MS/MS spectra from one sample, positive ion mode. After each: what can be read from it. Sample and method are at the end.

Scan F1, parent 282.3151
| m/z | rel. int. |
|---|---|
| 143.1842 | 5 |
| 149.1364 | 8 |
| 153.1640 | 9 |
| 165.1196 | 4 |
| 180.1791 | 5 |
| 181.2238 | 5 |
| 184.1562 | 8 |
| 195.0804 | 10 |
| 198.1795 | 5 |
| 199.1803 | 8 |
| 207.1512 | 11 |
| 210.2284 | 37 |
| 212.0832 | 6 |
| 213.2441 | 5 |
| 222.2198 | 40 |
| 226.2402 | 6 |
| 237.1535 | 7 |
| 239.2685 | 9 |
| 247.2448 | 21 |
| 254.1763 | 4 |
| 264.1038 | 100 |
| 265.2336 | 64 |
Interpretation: Best ion formula, uncertain: C19H40N+. Much of the strong signal is not assigned to this ion. RT 67.2 min.

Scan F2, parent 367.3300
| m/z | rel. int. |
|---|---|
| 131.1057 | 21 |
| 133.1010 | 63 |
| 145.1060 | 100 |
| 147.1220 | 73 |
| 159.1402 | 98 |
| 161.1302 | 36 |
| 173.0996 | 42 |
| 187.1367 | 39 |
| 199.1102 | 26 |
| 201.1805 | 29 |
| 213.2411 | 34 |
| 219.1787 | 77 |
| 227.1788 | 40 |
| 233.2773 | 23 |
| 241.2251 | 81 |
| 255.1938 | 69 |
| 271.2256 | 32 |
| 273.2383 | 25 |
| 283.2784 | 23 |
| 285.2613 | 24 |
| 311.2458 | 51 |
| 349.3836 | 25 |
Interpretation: Low-mass fragments fit 133.1010 C10H13+. RT 67.7 min.

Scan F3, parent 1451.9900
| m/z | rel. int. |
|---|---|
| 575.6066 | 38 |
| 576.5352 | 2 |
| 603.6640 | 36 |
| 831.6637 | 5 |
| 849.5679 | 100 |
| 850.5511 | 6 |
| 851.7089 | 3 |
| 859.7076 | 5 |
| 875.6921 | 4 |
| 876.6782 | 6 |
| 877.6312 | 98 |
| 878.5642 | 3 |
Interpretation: Best ion formula, uncertain: C79H146NaO17P2+. This scan alone may not settle the call. Much of the strong signal is not assigned to this ion. RT 67.9 min.

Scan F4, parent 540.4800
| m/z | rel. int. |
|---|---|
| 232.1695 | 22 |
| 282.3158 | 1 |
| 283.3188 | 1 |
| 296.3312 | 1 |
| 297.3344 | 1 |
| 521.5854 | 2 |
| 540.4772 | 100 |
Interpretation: Formula candidates: C36H62NO2+, score 0.18. RT 67.9 min.

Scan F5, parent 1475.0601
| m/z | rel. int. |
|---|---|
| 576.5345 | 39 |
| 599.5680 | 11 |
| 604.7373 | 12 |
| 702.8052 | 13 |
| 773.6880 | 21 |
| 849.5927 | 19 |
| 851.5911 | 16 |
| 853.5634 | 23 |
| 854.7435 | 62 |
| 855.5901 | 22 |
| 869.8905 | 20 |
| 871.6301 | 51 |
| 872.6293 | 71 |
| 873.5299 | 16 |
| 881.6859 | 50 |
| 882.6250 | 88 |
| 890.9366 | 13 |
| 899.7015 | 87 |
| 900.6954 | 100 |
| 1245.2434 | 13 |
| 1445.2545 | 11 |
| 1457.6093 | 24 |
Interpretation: Best ion formula, uncertain: C81H154NO17P2+. Another ion of the same compound would help confirm this. Much of the strong signal is not assigned to this ion. RT 67.9 min.

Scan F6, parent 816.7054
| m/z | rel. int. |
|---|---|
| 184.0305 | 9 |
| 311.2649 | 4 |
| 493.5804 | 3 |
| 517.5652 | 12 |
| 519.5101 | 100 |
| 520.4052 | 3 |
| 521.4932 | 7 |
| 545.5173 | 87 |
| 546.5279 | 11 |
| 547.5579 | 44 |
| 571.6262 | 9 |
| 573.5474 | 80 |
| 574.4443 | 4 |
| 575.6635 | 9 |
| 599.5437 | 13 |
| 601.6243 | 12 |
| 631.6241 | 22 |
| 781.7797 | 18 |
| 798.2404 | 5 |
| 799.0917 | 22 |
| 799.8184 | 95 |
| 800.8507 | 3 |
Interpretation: Best ion formula, uncertain: C51H94NO6+. Confidence 0.80. RT 68.4 min.
Annotated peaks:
- 601.6243 C42H81O+
- 599.5437 C40H71O3+
- 574.4443 C35H60NO5+
- 573.5474 C35H73O5+
- 546.5279 C36H68NO2+
- 521.4932 C34H65O3+
- 519.5101 C35H67O2+

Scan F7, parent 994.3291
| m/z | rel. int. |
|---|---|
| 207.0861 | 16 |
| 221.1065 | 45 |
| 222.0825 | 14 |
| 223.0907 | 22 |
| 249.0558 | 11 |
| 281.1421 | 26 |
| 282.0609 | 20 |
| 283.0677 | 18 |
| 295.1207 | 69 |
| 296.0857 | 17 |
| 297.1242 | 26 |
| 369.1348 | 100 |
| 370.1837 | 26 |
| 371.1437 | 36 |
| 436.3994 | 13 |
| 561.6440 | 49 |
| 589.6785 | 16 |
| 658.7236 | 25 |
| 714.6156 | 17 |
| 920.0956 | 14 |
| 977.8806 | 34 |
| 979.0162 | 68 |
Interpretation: Reads as siloxane background ion. This scan alone may not settle the call. Confidence 0.93. RT 68.4 min.

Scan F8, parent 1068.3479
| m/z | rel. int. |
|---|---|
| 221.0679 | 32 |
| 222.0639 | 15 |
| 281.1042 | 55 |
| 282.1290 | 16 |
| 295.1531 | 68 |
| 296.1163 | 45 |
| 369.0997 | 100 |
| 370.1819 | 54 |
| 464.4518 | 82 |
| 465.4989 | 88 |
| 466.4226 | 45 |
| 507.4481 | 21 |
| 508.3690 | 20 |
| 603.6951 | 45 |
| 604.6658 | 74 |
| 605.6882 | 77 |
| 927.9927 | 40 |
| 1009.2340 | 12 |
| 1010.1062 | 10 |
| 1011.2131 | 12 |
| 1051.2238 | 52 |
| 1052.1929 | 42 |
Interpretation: Reads as siloxane background ion. This scan alone may not settle the call. Confidence 0.93. RT 69.1 min.

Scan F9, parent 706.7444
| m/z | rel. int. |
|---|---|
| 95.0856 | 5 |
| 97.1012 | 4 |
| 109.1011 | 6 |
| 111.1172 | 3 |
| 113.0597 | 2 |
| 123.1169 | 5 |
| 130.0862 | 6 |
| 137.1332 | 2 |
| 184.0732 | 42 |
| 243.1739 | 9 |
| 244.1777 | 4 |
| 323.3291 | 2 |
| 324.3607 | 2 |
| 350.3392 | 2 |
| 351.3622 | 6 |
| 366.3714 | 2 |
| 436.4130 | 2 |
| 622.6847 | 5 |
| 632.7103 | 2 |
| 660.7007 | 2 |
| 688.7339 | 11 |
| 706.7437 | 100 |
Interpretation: Losses from the precursor: H2O to 688.7339. Low-mass fragments fit 137.1332 C10H17+, 123.1169 C9H15+, 111.1172 C8H15+, 109.1011 C8H13+, 97.1012 C7H13+, 95.0856 C7H11+. RT 69.5 min.

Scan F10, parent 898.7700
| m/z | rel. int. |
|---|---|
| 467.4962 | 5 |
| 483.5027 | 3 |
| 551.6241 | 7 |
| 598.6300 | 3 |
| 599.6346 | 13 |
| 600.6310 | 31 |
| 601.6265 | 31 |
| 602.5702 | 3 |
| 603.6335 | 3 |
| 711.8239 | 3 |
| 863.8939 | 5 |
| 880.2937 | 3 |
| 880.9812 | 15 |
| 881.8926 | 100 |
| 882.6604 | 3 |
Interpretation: Best ion formula, uncertain: C57H102NO6+. The selected precursor is its M+2 isotope peak. RT 69.6 min.

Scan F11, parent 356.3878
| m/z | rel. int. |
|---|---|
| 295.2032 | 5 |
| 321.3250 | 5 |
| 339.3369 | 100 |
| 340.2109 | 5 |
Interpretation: Best ion formula, uncertain: C23H50NO+. RT 70.3 min.

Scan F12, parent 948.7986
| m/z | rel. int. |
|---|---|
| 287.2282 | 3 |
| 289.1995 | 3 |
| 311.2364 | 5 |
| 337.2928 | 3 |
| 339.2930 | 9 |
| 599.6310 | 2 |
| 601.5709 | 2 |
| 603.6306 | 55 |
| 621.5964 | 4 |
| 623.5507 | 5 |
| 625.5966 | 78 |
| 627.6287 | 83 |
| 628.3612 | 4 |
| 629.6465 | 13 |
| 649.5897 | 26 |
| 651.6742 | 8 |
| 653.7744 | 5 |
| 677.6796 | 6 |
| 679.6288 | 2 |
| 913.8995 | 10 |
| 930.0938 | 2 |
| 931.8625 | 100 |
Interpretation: Best ion formula, uncertain: C61H106NO6+. Class: Glycerolipids. Confidence 0.85. RT 70.5 min.
Annotated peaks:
- 677.6796 C45H89O3+
- 649.5897 C45H77O2+
- 627.6287 C40H83O4+
- 311.2364 C22H31O+

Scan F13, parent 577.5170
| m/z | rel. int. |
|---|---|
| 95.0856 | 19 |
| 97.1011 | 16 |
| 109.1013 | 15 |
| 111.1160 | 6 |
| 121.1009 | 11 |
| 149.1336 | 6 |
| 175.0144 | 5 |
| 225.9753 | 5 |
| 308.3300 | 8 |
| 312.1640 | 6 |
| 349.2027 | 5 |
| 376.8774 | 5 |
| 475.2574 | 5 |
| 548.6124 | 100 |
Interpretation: The ion is C37H69O4+. This scan alone may not settle the call. RT 70.7 min.

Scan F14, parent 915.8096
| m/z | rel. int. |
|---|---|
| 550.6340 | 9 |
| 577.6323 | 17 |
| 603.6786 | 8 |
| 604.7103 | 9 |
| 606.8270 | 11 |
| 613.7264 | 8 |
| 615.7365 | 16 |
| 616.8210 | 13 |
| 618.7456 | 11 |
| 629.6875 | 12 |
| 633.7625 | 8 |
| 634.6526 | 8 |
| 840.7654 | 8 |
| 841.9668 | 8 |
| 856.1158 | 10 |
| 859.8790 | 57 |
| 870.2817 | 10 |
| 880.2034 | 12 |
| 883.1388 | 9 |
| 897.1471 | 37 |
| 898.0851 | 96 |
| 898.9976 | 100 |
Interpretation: Best ion formula, uncertain: C57H107N2O6+. Another ion of the same compound would help confirm this. RT 70.8 min.

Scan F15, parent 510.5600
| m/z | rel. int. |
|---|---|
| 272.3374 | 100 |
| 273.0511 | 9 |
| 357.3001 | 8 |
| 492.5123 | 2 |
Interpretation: Best ion formula, uncertain: C34H72NO+. Much of the strong signal is not assigned to this ion. RT 71.5 min.

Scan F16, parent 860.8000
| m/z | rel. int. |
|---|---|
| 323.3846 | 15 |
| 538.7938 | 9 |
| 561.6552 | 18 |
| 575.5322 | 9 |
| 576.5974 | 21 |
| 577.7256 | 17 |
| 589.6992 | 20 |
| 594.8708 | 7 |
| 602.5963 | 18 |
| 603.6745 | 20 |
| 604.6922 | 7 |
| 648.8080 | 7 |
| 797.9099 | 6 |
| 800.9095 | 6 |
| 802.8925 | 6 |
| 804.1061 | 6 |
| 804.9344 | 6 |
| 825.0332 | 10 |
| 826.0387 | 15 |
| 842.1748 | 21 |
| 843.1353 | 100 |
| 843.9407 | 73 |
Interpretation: Best ion formula, uncertain: C55H106NO5+. This scan alone may not settle the call. RT 71.9 min.

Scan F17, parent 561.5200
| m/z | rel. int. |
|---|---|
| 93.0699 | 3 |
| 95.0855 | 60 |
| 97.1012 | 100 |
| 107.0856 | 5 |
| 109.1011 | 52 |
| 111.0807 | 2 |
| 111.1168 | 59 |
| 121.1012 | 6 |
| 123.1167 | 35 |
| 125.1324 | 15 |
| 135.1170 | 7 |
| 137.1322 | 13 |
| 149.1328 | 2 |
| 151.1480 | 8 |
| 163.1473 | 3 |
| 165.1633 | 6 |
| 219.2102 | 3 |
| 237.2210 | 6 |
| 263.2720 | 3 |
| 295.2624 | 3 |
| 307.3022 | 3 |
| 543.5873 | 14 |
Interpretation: Formula candidates: C32H69N2O5+, score 0.30; C37H69O3+, score 0.21. Low-mass fragments fit 165.1633 C12H21+, 151.1480 C11H19+, 137.1322 C10H17+, 135.1170 C10H15+, 125.1324 C9H17+, 123.1167 C9H15+, 121.1012 C9H13+, 111.1168 C8H15+, 109.1011 C8H13+, 97.1012 C7H13+, 95.0855 C7H11+. RT 72.0 min.

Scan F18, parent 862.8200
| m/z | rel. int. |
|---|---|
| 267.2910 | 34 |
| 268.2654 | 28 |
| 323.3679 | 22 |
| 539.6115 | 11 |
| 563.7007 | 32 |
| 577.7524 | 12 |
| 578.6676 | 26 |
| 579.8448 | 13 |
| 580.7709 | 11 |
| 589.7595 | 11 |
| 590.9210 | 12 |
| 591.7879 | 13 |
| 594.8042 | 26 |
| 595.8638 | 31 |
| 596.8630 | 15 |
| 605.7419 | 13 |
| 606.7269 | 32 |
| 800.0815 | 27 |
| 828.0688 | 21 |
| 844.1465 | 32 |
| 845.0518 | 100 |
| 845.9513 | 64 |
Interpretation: Best ion formula, uncertain: C55H108NO5+. RT 72.1 min.

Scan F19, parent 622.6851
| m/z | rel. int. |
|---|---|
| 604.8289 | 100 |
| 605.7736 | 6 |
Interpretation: Best ion formula, uncertain: C42H88NO+. This scan alone may not settle the call. RT 72.1 min.

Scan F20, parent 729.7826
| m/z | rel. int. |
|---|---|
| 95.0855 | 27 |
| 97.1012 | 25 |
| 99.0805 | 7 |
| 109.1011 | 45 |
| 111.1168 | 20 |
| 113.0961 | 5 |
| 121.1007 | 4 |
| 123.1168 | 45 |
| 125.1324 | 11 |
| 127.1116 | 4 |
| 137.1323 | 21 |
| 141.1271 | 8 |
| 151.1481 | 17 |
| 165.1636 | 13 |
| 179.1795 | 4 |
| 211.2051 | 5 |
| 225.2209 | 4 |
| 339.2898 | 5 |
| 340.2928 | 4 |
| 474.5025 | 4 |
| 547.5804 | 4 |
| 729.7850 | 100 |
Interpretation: Formula candidates: C51H101O+, score 0.63. If right, neutral C51H100O, [M+H]+. If C51H101O+: fragments: 547.5804 C38H75O+, 225.2209 C15H29O+, 211.2051 C14H27O+, 179.1795 C13H23+, 165.1636 C12H21+, 151.1481 C11H19+, 141.1271 C9H17O+, 137.1323 C10H17+, 127.1116 C8H15O+, 125.1324 C9H17+, 123.1168 C9H15+, 121.1007 C9H13+, 113.0961 C7H13O+, 111.1168 C8H15+, 109.1011 C8H13+, 99.0805 C6H11O+, 97.1012 C7H13+, 95.0855 C7H11+. RT 72.5 min.

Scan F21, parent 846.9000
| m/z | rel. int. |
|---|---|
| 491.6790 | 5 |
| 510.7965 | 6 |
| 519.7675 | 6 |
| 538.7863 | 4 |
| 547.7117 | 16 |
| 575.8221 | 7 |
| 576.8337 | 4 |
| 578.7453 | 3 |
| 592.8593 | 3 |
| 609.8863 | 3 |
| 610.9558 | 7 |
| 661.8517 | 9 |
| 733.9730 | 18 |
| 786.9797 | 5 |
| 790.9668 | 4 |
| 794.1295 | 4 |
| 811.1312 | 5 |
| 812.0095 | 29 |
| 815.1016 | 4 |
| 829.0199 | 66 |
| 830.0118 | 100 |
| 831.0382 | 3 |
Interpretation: Best ion formula, uncertain: C57H116NO2+. This scan alone may not settle the call. RT 72.9 min.

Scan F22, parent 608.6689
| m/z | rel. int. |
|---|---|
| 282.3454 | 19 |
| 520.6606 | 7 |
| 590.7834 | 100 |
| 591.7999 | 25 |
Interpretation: Best ion formula, uncertain: C41H86NO+. RT 73.6 min.

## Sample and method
Organism or sample type: Homo sapiens
Acquired on: LTQ Orbitrap Velos
Study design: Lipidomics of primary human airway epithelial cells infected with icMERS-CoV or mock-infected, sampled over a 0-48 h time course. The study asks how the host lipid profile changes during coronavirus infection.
Material: primary human airway epithelial cells
Treatment: mock infection
Method: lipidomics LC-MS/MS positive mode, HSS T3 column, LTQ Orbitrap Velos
Time: 36 h
Project: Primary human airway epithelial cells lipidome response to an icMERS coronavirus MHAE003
